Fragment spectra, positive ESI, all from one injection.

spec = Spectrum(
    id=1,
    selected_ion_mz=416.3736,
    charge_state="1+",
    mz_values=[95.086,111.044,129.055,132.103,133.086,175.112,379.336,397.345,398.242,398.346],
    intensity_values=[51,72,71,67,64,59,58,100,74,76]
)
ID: Ion formula C24H50NO4+; adduct and structure open. Class: Fatty Acyls. A better scan would help confirm this. (p = 0.93). Observed at 1973 s.
Peak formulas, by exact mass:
- m/z 175.112 C12H15O+
- m/z 132.103 C6H14NO2+
- m/z 129.055 C6H9O3+
- m/z 111.044 C6H7O2+
- m/z 95.086 C7H11+

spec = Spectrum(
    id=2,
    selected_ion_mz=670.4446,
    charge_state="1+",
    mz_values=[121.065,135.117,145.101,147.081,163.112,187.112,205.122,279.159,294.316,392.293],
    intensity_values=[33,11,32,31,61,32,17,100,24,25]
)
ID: Tentative composition C36H65NO8P+. (p = 0.53). Observed at 1924 s.
Peak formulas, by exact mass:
- m/z 392.293 C20H43NO4P+
- m/z 294.316 C20H40N+
- m/z 279.159 C16H23O4+
- m/z 205.122 C13H17O2+
- m/z 187.112 C13H15O+
- m/z 163.112 C11H15O+
- m/z 147.081 C10H11O+
- m/z 145.101 C11H13+
- m/z 135.117 C10H15+
- m/z 121.065 C8H9O+

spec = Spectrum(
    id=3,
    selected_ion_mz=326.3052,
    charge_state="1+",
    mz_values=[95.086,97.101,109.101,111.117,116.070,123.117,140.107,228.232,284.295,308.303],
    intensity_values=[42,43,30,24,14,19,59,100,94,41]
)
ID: Likely formula C20H39NO2 ([M+H]+, ion C20H40NO2+). (p = 0.76). Observed at 1976 s.
Peak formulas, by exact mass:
- m/z 284.295 C18H38NO+
- m/z 228.232 C14H30NO+
- m/z 140.107 C8H14NO+
- m/z 123.117 C9H15+
- m/z 116.070 C5H10NO2+
- m/z 111.117 C8H15+
- m/z 109.101 C8H13+
- m/z 97.101 C7H13+
- m/z 95.086 C7H11+

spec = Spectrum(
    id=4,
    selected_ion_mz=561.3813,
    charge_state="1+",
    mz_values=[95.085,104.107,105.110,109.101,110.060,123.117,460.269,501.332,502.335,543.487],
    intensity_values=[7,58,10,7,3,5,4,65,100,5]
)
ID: By mass alone: 109.101 C8H13+, 104.107 C5H14NO+, 95.085 C7H11+. Often a marker: 104.107 (choline); isomers are possible. Observed at 1956 s.

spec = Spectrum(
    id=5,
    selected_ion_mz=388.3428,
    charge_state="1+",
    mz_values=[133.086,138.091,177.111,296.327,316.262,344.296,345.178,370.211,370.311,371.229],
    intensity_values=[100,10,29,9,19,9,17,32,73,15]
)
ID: Tentative composition C22H46NO4+. (p = 0.70). Observed at 1978 s.
Peak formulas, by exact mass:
- m/z 138.091 C8H12NO+

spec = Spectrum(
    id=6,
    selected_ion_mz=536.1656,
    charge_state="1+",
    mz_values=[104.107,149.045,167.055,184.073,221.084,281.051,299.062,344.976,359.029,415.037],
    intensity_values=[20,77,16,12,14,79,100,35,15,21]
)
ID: By mass alone: 104.107 C5H14NO+. Often a marker: 104.107 (choline); isomers are possible. Observed at 1964 s.

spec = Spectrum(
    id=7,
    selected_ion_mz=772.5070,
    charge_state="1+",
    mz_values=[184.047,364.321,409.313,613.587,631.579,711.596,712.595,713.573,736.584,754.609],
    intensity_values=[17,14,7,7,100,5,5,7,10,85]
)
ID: Ion formula C41H75NO10P+; adduct and structure open. A better scan would help confirm this. Much of the strong signal is not assigned to this ion. Observed at 1945 s.

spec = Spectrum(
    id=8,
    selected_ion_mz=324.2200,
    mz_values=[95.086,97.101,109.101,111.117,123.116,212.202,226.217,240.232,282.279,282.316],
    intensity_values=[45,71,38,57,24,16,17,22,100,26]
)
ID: By mass alone: 111.117 C8H15+, 109.101 C8H13+, 97.101 C7H13+, 95.086 C7H11+. Observed at 1977 s.

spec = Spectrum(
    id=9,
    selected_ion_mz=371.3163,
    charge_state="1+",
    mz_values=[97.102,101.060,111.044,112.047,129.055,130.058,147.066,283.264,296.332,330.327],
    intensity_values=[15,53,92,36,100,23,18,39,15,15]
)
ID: Tentatively Di(2-ethylhexyl) adipate, CCCCC(CC)COC(=O)CCCCC(=O)OCC(CC)CCCC (C22H42O4, [M+H]+). Class: Fatty Acyls. (p = 0.68). Observed at 1970 s.
Candidates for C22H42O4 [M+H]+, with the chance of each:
- Di(2-ethylhexyl) adipate, CCCCC(CC)COC(=O)CCCCC(=O)OCC(CC)CCCC (0.68)
- Dioctyl adipate, CCCCCCCCOC(=O)CCCCC(=O)OCCCCCCCC (0.08)
- none of these (0.24)
Peak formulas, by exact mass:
- m/z 283.264 C18H35O2+
- m/z 147.066 C6H11O4+
- m/z 129.055 C6H9O3+
- m/z 111.044 C6H7O2+
- m/z 101.060 C5H9O2+
- m/z 97.102 C7H13+

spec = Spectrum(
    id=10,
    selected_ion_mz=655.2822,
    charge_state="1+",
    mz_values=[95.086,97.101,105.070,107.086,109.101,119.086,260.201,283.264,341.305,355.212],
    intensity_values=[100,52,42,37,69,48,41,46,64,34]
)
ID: By mass alone: 119.086 C9H11+, 109.101 C8H13+, 107.086 C8H11+, 105.070 C8H9+, 97.101 C7H13+, 95.086 C7H11+. Observed at 1992 s.

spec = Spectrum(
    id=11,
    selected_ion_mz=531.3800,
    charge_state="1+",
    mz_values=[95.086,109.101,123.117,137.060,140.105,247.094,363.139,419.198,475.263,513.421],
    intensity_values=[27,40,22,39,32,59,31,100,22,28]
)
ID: By mass alone: 123.117 C9H15+, 109.101 C8H13+, 95.086 C7H11+. Observed at 1951 s.

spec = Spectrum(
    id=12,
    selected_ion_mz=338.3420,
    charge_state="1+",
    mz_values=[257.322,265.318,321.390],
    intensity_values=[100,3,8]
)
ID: Tentative composition C22H44NO+. Observed at 1989 s.

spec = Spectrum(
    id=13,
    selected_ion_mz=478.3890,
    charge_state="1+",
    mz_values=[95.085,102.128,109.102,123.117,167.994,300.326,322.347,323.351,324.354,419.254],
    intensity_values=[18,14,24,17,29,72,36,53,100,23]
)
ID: By mass alone: 123.117 C9H15+, 109.102 C8H13+, 102.128 C6H16N+, 95.085 C7H11+. Observed at 1969 s.

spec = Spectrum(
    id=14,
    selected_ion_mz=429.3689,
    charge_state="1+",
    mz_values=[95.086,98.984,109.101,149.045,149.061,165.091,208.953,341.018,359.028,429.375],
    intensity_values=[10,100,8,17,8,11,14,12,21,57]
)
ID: Likely siloxane background ion. (p = 0.95). Observed at 1971 s.

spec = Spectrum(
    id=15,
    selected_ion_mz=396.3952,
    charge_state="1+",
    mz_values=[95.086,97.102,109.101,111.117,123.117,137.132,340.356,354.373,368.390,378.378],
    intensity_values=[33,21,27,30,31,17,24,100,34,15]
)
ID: By mass alone: 137.132 C10H17+, 123.117 C9H15+, 111.117 C8H15+, 109.101 C8H13+, 97.102 C7H13+, 95.086 C7H11+. Ranked ion formulas (unconfirmed): C24H50N3O+ (70% of fragment height). Observed at 1994 s.

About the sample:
Sample origin: Mus musculus; MERS coronavirus
Mass spectrometer: LTQ Orbitrap Velos
Time: day 2
Method: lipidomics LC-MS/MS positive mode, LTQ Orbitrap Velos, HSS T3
Dose: 5x10^4 pfu
Treatment: icMERS-CoV MA1 infection, 5x10^4 pfu
Strain: C57BL/6J-hDPP4
Material: lung
Study: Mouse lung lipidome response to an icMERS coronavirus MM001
